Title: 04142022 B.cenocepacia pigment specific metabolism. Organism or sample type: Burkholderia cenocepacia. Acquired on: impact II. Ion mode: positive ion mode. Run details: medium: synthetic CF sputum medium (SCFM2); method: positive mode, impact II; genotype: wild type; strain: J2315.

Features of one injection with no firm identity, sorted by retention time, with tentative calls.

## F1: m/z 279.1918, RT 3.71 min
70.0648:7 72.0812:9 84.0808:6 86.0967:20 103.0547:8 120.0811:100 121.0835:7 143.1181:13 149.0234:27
Small ions: 143.1181 C7H15N2O+, 86.0967 C5H12N+, 84.0808 C5H10N+, 72.0812 C4H10N+, 70.0648 C4H8N+. Possible markers: 86.0967 (leucine or isoleucine immonium). Ranked ion formulas (unconfirmed): C12H27N2O5+ 0.41.

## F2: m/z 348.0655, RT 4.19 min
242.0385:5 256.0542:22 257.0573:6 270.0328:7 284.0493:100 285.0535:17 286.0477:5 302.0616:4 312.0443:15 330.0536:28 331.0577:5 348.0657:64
Mass differences fit H2O to 330.0536, 2 H2O to 312.0443, CH2O2 + H2O to 284.0493. Ranked ion formulas (unconfirmed): C15H14N3O5S+ 0.36.

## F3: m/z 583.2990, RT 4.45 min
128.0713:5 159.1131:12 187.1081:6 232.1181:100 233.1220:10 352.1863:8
Small ions: 159.1131 C7H15N2O2+, 128.0713 C6H10NO2+. Ranked ion formulas (unconfirmed): C27H43N4O10+ 0.08.

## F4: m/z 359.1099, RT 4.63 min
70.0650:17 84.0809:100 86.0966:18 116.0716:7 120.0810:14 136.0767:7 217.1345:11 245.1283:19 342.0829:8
Ranked ion formulas (unconfirmed): C14H19N2O9+ 0.86; C15H23N2O4S2+ 0.10. If C14H19N2O9+: main product ions: 342.0829 C14H16NO9+, 136.0767 C8H10NO+, 120.0810 C8H10N+, 116.0716 C5H10NO2+, 86.0966 C5H12N+, 84.0809 C5H10N+, 70.0650 C4H8N+.

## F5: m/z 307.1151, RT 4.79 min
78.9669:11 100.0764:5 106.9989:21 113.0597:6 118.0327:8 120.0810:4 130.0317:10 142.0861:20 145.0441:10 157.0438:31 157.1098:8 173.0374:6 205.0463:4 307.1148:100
Small ions: 120.0810 C8H10N+, 100.0764 C5H10NO+. Ranked ion formulas (unconfirmed): C12H23N2O3S2+ 0.21.

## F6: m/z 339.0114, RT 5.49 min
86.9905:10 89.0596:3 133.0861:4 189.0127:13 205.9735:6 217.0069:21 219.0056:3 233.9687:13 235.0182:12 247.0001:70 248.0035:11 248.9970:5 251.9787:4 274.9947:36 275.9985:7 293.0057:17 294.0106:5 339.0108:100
Best ion formula, uncertain: C13H11N2O5S2+.
Peak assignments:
339.0108 precursor
293.0057 C12H9N2O3S2+ (loss of CH2O2)
274.9947 C12H7N2O2S2+ (loss of CH2O2 + H2O)
251.9787 C10H6NO3S2+ (loss of C3H5NO2)
247.0001 C11H7N2OS2+ (loss of C2H4O4)
235.0182 C10H7N2O3S+
219.0056 C10H7N2S2+
189.0127 C9H5N2OS+
86.9905 C3H3OS+

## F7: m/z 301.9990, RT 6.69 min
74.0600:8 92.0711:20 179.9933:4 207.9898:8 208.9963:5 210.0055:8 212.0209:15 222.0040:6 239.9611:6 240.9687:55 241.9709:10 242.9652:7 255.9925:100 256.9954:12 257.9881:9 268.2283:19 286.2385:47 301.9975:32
Likely metal adduct ion.

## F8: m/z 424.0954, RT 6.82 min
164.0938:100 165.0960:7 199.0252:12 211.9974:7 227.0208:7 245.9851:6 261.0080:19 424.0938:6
No annotation.
